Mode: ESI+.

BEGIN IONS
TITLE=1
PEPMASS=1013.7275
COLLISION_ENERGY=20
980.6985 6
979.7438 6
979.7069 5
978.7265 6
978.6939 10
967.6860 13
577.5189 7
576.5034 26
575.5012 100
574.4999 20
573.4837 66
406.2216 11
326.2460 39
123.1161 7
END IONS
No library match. Formula: undetermined. Neutral losses: H2O + NH3 to 978.6939, C2H6O to 967.6860. Small ions: 123.1161 C9H15+. Eluted at 5.0 min.

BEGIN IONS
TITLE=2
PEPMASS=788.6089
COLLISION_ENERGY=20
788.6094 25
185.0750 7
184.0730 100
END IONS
Likely formula C44H86NO8P ([M+H]+, ion C44H87NO8P+). A better scan would help confirm this. Estimated probability 0.89. Eluted at 5.0 min.
Peaks: m/z 788.6094 C44H87NO8P+ (precursor); m/z 184.0730 C5H15NO4P+

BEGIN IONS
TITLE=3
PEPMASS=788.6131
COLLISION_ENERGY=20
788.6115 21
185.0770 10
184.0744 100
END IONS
Ion formula C44H87NO8P+; adduct and structure open. A better scan would help confirm this. Eluted at 5.1 min.

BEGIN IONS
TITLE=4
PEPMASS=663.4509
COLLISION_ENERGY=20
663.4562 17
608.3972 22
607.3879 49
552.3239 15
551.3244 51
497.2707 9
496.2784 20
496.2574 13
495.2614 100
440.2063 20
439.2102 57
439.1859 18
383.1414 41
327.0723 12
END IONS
Ion formula C42H64O4P+; adduct and structure open. A better scan would help confirm this. Eluted at 5.1 min.

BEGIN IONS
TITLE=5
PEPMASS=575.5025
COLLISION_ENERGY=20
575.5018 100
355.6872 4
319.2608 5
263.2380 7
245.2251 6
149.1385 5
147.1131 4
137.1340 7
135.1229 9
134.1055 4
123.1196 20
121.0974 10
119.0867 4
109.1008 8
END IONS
Ion formula probably C37H67O4+. Eluted at 5.1 min.

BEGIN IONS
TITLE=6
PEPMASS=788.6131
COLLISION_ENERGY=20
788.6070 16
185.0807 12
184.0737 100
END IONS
Probably PC 36:1, C44H86NO8P, as [M+H]+. Estimated probability 0.85. Eluted at 5.1 min.
Peaks: m/z 185.0807 C9H13O4+; m/z 184.0737 C5H15NO4P+

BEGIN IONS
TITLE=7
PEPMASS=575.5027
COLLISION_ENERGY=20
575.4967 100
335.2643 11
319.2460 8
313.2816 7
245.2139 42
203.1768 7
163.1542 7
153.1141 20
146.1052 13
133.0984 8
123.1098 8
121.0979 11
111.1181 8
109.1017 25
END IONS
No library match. Formula: undetermined. Small ions: 109.1017 C8H13+. Eluted at 5.1 min.

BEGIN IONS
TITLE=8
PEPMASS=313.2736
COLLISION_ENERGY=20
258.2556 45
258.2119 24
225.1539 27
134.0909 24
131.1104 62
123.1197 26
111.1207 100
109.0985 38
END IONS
Ion formula C19H37O3+; adduct and structure open. Possibly formed in the source. Much of the strong signal is not assigned to this ion. Eluted at 5.1 min.

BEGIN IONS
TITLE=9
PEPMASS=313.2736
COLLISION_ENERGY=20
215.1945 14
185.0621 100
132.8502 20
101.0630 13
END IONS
Ion formula C19H37O3+; adduct and structure open. Possibly formed in the source. Much of the strong signal is not assigned to this ion. Eluted at 5.1 min.

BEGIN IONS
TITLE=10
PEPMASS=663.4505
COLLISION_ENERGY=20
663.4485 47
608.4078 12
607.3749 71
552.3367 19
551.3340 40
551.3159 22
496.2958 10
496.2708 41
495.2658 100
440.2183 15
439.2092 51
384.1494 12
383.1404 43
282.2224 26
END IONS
Tentatively Tris(2,4-di-tert-butylphenyl)phosphate, CC(C)(C)c1ccc(OP(=O)(Oc2ccc(C(C)(C)C)cc2C(C)(C)C)Oc2ccc(C(C)(C)C)cc2C(C)(C)C)c(C(C)(C)C)c1 or a related isomer (C42H63O4P, [M+H]+). Eluted at 5.1 min.

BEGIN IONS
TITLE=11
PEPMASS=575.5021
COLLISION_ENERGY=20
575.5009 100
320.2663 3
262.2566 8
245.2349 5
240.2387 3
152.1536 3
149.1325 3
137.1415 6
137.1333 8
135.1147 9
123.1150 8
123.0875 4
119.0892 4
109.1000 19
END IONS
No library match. Formula: undetermined. Small ions: 149.1325 C11H17+, 137.1333 C10H17+. Eluted at 5.1 min.

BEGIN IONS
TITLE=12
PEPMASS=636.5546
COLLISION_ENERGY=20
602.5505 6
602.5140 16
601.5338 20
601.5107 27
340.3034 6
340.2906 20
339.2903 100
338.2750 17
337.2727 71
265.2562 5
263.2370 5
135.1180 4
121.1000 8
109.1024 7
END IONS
Likely formula C39H70O5 ([M+NH4]+, ion C39H74NO5+). A better scan would help confirm this. Estimated probability 0.91. Eluted at 5.1 min.
Peaks: m/z 602.5140 C38H68NO4+ loss of CH6O; m/z 339.2903 C21H39O3+; m/z 337.2727 C21H37O3+; m/z 263.2370 C18H31O+

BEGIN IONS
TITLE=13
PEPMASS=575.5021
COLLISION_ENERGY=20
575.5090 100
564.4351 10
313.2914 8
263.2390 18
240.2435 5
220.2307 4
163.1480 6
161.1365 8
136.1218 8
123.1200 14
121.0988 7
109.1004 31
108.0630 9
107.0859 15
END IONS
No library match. Formula: undetermined. Small ions: 163.1480 C12H19+, 109.1004 C8H13+, 107.0859 C8H11+. Eluted at 5.2 min.

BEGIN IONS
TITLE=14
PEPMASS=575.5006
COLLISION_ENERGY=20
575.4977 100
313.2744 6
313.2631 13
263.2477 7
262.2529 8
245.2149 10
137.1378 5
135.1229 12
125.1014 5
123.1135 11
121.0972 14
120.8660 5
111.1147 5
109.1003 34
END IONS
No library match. Formula: undetermined. Small ions: 121.0972 C4H13N2O2+, 109.1003 C8H13+. Eluted at 5.2 min.

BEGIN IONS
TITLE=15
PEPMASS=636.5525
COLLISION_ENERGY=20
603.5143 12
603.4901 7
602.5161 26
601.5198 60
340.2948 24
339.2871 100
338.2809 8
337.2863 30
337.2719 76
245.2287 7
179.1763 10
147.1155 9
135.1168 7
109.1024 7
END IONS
Ion formula C39H74NO5+; adduct and structure open. A better scan would help confirm this. Eluted at 5.2 min.

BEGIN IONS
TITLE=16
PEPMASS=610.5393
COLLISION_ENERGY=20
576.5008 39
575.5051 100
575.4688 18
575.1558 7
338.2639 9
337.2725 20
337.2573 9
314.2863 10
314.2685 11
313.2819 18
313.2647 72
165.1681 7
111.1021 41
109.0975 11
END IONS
Ion formula C37H72NO5+; adduct and structure open. Eluted at 5.2 min.

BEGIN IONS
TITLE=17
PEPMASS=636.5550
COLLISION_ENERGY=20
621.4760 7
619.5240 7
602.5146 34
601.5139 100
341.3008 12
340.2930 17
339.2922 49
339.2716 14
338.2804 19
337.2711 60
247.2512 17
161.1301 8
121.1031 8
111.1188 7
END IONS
Ion formula C39H74NO5+; adduct and structure open. A better scan would help confirm this. Eluted at 5.2 min.

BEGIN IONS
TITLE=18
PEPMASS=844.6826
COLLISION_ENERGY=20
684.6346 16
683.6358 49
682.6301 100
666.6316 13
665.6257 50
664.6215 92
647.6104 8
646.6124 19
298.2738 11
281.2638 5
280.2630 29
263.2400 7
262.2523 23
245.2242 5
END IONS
Ion formula C48H94NO10+; adduct and structure open. Estimated probability 0.98. Eluted at 5.3 min.
Peaks: m/z 665.6257 C46H81O2+ loss of C2H13NO8; m/z 664.6215 C42H82NO4+ loss of C6H12O6; m/z 647.6104 C46H79O+ loss of C2H15NO9; m/z 646.6124 C42H80NO3+ loss of C6H14O7; m/z 298.2738 C18H36NO2+; m/z 280.2630 C18H34NO+; m/z 262.2523 C18H32N+

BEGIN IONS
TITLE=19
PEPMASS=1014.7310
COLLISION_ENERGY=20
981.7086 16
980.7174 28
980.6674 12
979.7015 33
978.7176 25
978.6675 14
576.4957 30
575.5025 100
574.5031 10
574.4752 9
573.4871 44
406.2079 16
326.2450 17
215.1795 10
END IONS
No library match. Formula: undetermined. Neutral losses: H2O + NH3 to 979.7015, 2 H2O to 978.7176. Eluted at 5.3 min.

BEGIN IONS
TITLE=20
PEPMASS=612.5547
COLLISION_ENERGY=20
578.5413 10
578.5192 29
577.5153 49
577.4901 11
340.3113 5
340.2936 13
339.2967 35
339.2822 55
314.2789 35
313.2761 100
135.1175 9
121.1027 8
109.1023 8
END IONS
Ion formula C37H74NO5+; adduct and structure open. A better scan would help confirm this. Eluted at 5.4 min.

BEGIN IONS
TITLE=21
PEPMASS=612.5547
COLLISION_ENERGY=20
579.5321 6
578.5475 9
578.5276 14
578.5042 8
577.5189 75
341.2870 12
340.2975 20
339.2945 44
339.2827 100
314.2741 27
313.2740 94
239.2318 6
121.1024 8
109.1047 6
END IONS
Ion formula C37H74NO5+; adduct and structure open. Class: Glycerolipids. A better scan would help confirm this. Estimated probability 0.96. Eluted at 5.4 min.
Peaks: m/z 577.5189 C37H69O4+ loss of H2O + NH3; m/z 313.2740 C19H37O3+

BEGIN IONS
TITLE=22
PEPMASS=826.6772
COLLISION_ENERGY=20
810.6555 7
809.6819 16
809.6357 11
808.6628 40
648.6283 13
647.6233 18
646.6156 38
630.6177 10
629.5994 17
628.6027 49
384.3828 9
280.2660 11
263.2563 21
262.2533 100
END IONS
A weak lead: HexCer 42:2;O3, C48H91NO9, [M+H]+. Estimated probability 0.64. Eluted at 5.4 min.
Peaks: m/z 808.6628 C48H90NO8+ loss of H2O; m/z 648.6283 C42H82NO3+ loss of C6H10O6; m/z 646.6156 C42H80NO3+ loss of C6H12O6; m/z 630.6177 C42H80NO2+ loss of C6H12O7; m/z 629.5994 C46H77+ loss of C2H15NO9; m/z 628.6027 C42H78NO2+ loss of C6H14O7; m/z 384.3828 C24H50NO2+; m/z 262.2533 C18H32N+

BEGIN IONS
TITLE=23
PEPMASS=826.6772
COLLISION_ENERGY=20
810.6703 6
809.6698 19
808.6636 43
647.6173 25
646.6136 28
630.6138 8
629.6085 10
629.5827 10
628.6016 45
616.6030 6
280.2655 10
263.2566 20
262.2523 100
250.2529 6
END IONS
A weak lead: HexCer 42:2;O3, C48H91NO9, [M+H]+. Estimated probability 0.67. Eluted at 5.4 min.
Peaks: m/z 808.6636 C48H90NO8+ loss of H2O; m/z 646.6136 C42H80NO3+ loss of C6H12O6; m/z 629.6085 C39H81O5+ loss of C9H11NO4; m/z 628.6016 C42H78NO2+ loss of C6H14O7; m/z 616.6030 C41H78NO2+; m/z 262.2523 C18H32N+; m/z 250.2529 C17H32N+

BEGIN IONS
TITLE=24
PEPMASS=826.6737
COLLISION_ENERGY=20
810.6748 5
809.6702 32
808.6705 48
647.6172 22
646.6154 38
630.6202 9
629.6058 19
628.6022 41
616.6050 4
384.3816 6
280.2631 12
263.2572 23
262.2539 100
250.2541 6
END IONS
A weak lead: HexCer 42:2;O3, C48H91NO9, [M+H]+. Estimated probability 0.67. Eluted at 5.4 min.
Peaks: m/z 809.6702 C48H91NO8+•; m/z 808.6705 C48H90NO8+ loss of H2O; m/z 646.6154 C42H80NO3+ loss of C6H12O6; m/z 630.6202 C42H80NO2+ loss of C6H12O7; m/z 628.6022 C42H78NO2+ loss of C6H14O7; m/z 616.6050 C41H78NO2+; m/z 384.3816 C24H50NO2+; m/z 280.2631 C18H34NO+; m/z 262.2539 C18H32N+; m/z 250.2541 C17H32N+

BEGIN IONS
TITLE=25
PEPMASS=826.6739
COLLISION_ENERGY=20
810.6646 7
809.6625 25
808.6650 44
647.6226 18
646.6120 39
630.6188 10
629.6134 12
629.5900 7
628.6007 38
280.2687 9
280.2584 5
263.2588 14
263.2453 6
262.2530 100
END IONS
A weak lead: HexCer 42:2;O3, C48H91NO9, [M+H]+. Estimated probability 0.66. Eluted at 5.5 min.
Peaks: m/z 808.6650 C48H90NO8+ loss of H2O; m/z 646.6120 C42H80NO3+ loss of C6H12O6; m/z 630.6188 C42H80NO2+ loss of C6H12O7; m/z 629.6134 C42H79NO2+•; m/z 628.6007 C42H78NO2+ loss of C6H14O7; m/z 262.2530 C18H32N+

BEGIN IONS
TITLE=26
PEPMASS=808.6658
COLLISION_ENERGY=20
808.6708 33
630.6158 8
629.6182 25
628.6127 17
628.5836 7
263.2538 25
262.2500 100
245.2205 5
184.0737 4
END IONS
Ion formula probably C48H90NO8+. Much of the strong signal is not assigned to this ion. Eluted at 5.5 min.

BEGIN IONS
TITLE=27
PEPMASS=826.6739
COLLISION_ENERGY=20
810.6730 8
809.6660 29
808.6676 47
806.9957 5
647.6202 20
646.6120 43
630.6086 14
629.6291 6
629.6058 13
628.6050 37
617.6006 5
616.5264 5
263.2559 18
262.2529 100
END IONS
A weak lead: HexCer 42:2;O3, C48H91NO9, [M+H]+. Estimated probability 0.66. Eluted at 5.5 min.
Peaks: m/z 808.6676 C48H90NO8+ loss of H2O; m/z 646.6120 C42H80NO3+ loss of C6H12O6; m/z 630.6086 C46H78+•; m/z 628.6050 C42H78NO2+ loss of C6H14O7; m/z 617.6006 C45H77+; m/z 262.2529 C18H32N+

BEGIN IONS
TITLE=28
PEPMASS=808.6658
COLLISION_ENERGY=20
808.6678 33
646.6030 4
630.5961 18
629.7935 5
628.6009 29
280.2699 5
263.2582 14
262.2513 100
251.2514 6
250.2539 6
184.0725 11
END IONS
Ion formula probably C48H90NO8+. A better scan would help confirm this. Eluted at 5.5 min.

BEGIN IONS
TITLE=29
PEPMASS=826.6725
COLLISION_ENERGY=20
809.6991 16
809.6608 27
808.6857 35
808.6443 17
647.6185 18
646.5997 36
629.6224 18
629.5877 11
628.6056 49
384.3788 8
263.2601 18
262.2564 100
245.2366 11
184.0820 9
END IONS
Ion formula probably C48H92NO9+. Much of the strong signal is not assigned to this ion. Eluted at 5.5 min.

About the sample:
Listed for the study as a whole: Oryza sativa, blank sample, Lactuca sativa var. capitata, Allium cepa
MS platform: Waters Xevo G2 Q-Tof
Sample: tissue: spike inflorescence; organism: Zingiber mioga
Title: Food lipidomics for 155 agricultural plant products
